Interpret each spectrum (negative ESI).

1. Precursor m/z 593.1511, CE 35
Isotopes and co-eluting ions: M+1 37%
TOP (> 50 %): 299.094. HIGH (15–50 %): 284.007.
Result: Ranked ion formulas (unconfirmed): C19H35N2O15P2- 0.09. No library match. Retention time: 72.8 min.

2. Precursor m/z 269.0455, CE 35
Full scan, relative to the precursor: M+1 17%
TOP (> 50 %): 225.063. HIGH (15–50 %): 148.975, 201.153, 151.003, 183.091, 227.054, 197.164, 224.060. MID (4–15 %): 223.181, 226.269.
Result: Best ion formula, uncertain: C15H9O5-. Some main peaks are unassigned, so the spectrum may be mixed. Retention time: 62.0 min.

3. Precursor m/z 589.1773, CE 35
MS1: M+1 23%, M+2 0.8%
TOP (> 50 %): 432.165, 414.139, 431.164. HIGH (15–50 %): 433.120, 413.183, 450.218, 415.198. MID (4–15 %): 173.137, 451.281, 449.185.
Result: Ranked ion formulas (unconfirmed): C33H28F3N2O3S- 0.37. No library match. Retention time: 43.4 min.

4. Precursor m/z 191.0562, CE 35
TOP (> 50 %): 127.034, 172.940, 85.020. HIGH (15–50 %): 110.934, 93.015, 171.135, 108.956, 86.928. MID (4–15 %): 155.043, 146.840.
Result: Best ion formula, uncertain: C7H11O6-. Some main peaks are unassigned, so the spectrum may be mixed. The spectrum may be mixed. Retention time: 60.8 min.

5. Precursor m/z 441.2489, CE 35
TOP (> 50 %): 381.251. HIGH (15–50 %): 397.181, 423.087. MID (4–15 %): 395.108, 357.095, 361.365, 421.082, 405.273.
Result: Best ion formula, uncertain: C23H37O8-. The spectrum may be mixed. Retention time: 64.9 min.

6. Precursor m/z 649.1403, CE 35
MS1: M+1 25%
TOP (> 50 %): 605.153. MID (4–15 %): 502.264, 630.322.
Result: Mass differences fit CO2 to 605.153. Ranked ion formulas (unconfirmed): C29H29O17- 0.68. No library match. Retention time: 62.1 min.

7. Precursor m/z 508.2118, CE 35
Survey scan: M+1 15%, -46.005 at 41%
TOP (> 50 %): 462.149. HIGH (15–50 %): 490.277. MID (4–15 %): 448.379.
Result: Ranked ion formulas (unconfirmed): C32H30NO5- 0.13. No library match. Retention time: 42.3 min.

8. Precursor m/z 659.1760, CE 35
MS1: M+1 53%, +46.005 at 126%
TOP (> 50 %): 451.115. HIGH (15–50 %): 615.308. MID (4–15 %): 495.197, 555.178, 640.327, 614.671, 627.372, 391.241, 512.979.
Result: Ranked ion formulas (unconfirmed): C27H35N2O15S- 0.16. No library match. Retention time: 64.8 min.

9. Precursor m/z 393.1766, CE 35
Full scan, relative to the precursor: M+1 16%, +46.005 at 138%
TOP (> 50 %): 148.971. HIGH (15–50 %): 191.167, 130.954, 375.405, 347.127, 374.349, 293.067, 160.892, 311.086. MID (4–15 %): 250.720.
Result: Best ion formula, uncertain: C17H29O10-. This ion alone may not settle the call. Some main peaks are unassigned, so the spectrum may be mixed. Retention time: 42.1 min.

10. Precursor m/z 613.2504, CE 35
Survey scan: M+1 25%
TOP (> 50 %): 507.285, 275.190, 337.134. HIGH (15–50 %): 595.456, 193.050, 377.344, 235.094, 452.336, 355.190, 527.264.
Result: Ranked ion formulas (unconfirmed): C24H46N4O8PS2- 0.15. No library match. Retention time: 51.5 min.

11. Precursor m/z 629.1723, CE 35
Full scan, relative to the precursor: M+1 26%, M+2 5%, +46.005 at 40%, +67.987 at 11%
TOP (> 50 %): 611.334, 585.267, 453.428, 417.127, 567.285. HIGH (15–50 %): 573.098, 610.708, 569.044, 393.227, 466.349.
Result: Best ion formula, uncertain: C27H33O17-. Some main peaks are unassigned, so the spectrum may be mixed. Retention time: 45.2 min.

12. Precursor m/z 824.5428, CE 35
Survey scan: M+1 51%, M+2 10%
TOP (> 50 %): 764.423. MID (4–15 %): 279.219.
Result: Best ion formula, uncertain: C45H79NO10P-. A better scan would help confirm this. Some main peaks are unassigned, so the spectrum may be mixed. Retention time: 71.5 min.

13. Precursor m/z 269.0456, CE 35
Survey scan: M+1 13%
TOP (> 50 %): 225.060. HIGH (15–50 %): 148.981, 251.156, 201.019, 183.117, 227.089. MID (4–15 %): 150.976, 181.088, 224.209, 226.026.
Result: Best ion formula, uncertain: C15H9O5-. Some main peaks are unassigned, so the spectrum may be mixed. Retention time: 64.5 min.

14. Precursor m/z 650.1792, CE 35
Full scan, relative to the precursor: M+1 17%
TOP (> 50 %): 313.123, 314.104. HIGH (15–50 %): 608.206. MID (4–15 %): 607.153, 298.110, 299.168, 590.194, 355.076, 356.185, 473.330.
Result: Ranked ion formulas (unconfirmed): C33H33NO11P- 0.19. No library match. Retention time: 52.6 min.

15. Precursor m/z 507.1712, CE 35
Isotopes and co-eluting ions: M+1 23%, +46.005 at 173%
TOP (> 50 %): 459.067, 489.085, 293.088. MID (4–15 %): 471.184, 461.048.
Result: Best ion formula, uncertain: C19H30F3O12-. This ion alone may not settle the call. Some main peaks are unassigned, so the spectrum may be mixed. Retention time: 29.3 min.

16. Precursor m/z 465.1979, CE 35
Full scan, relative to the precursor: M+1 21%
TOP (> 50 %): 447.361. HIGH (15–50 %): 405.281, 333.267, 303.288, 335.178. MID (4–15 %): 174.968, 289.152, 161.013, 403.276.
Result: Best ion formula, uncertain: C20H33O12-. Some main peaks are unassigned, so the spectrum may be mixed. Retention time: 46.4 min.

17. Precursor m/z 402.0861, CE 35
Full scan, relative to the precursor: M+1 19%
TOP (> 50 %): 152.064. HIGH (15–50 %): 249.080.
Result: Ranked ion formulas (unconfirmed): C19H17ClN3O5- 0.31. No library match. Retention time: 32.1 min.

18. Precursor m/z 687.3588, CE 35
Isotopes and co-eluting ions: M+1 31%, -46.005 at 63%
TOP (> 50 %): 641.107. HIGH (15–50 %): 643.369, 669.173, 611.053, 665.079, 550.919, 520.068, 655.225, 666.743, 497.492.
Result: Best ion formula, uncertain: C34H55O14-. Some main peaks are unassigned, so the spectrum may be mixed. Retention time: 69.6 min.

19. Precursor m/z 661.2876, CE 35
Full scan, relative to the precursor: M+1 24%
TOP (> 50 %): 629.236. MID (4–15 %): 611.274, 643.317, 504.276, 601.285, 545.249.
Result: Ranked ion formulas (unconfirmed): C35H41N4O9- 0.10. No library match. Retention time: 58.8 min.

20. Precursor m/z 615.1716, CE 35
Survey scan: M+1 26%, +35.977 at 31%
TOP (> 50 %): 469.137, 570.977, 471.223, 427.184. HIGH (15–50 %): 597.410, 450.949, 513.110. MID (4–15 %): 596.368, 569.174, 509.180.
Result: Best ion formula, uncertain: C30H31O14-. Some main peaks are unassigned, so the spectrum may be mixed. Retention time: 69.0 min.

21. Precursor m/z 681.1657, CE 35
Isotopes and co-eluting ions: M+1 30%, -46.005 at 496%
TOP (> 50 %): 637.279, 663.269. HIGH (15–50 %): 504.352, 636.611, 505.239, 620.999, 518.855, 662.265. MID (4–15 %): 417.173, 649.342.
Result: Best ion formula, uncertain: C30H33O18-. This ion alone may not settle the call. Some main peaks are unassigned, so the spectrum may be mixed. Retention time: 53.3 min.

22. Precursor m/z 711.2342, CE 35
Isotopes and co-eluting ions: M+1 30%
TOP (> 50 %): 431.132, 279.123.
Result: Ranked ion formulas (unconfirmed): C42H35N2O9- 0.23. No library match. Retention time: 31.1 min.

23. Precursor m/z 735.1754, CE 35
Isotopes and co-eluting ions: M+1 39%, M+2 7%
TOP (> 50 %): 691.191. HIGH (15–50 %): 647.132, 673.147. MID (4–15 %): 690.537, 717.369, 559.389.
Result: Ranked ion formulas (unconfirmed): C26H40O22P- 0.61. The first would be C26H41O22P as [M-H]-. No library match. Retention time: 51.1 min.

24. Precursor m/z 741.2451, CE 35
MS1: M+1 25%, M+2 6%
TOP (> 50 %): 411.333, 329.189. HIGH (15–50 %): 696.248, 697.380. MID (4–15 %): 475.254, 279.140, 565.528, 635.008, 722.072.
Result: Ranked ion formulas (unconfirmed): C24H46N4O20P- 0.08. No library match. Retention time: 31.8 min.

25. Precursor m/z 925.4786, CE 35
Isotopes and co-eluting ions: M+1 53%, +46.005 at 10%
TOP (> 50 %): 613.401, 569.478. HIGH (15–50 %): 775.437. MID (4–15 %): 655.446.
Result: Best ion formula, uncertain: C47H73O18-. Retention time: 58.2 min.
Peak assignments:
- 569.478: C34H65O6-
- 775.437: C35H67O18-
Ranked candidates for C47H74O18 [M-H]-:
- CC1(C)CCC2(C(=O)O)CCC3(C)C(=CCC4C5(C)CCC(OC6OC(C(=O)O)C(OC7OC(CO)C(O)C7O)C(OC7OC(CO)C(O)C(O)C7O)C6O)C(C)(C)C5CCC43C)C2C1: 0.22
- CC1(C)CCC2(C(=O)O)CCC3(C)C(=CCC4C5(C)CCC(OC6OC(C(=O)O)C(O)C(OC7OCC(O)C(O)C7O)C6OC6OC(CO)C(O)C(O)C6O)C(C)(C)C5CCC43C)C2C1: 0.08
- Tarasaponin I, CC1(C)CCC2(C(=O)O)CCC3(C)C(=CCC4C5(C)CCC(OC6OC(C(=O)O)C(OC7OCC(O)C(O)C7O)C(OC7OC(CO)C(O)C(O)C7O)C6O)C(C)(C)C5CCC43C)C2C1: 0.05
- Durupcoside A, CC1(C)CCC2(C(=O)O)CCC3(C)C(=CCC4C5(C)CCC(OC6OC(C(=O)O)C(OC7OC(CO)C(O)C7O)C(O)C6OC6OC(CO)C(O)C(O)C6O)C(C)(C)C5CCC43C)C2C1: 0.04
- not listed: 0.61

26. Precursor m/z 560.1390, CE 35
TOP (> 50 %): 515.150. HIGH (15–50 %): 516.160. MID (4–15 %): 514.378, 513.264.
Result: Ranked ion formulas (unconfirmed): C30H28NO6P2- 0.13. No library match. The spectrum may be mixed. Retention time: 57.2 min.

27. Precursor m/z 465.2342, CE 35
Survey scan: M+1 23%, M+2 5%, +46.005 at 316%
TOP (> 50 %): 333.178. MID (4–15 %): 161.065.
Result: The ion is C21H37O11-. This ion alone may not settle the call. Retention time: 39.0 min.

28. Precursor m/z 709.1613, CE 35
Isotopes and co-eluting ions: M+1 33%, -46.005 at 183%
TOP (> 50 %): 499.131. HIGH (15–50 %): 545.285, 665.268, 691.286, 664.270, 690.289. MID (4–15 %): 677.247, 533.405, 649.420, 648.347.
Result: Best ion formula, uncertain: C31H33O19-. Some main peaks are unassigned, so the spectrum may be mixed. Retention time: 52.9 min.

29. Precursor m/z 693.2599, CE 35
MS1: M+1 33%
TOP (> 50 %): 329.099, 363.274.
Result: Ranked ion formulas (unconfirmed): C30H45O18- 0.86. The first would be C30H46O18 as [M-H]-. Under C30H45O18-: assigned ions: 363.274 C19H39O6-, 329.099 C25H13O-. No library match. Retention time: 31.5 min.

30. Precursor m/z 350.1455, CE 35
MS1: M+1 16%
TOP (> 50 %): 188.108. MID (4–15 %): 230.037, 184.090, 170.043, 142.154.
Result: Ranked ion formulas (unconfirmed): C14H24NO9- 0.80. The first would be C14H25NO9 as [M-H]-. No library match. Retention time: 27.1 min.

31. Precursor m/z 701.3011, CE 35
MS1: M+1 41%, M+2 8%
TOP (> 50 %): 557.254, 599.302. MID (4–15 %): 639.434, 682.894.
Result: Ranked ion formulas (unconfirmed): C38H45N4O7S- 0.13. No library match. Retention time: 63.0 min.

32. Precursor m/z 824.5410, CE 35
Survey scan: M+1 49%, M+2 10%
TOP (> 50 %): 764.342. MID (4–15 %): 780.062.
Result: Best ion formula, uncertain: C45H79NO10P-. A better scan would help confirm this. Some main peaks are unassigned, so the spectrum may be mixed. Retention time: 69.8 min.

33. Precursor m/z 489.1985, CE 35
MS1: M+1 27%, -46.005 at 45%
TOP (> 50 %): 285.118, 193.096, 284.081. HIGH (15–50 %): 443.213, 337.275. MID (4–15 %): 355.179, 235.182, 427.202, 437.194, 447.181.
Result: No confident formula. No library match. Retention time: 48.6 min.

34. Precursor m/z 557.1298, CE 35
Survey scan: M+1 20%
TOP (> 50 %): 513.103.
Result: Ranked ion formulas (unconfirmed): C27H25O13- 0.77. The first would be C27H26O13 as [M-H]-. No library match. Retention time: 67.2 min.

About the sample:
Listed for the study as a whole: Petroselinum crispum, blank sample
Mass spectrometer: LTQ-FT (Thermo Fisher Scientific)
This injection: treatment: greenhouse grown; organism: Petroselinum crispum; cultivar: Paramount; tissue: shoot
Study: LC-MS analysis of parsley
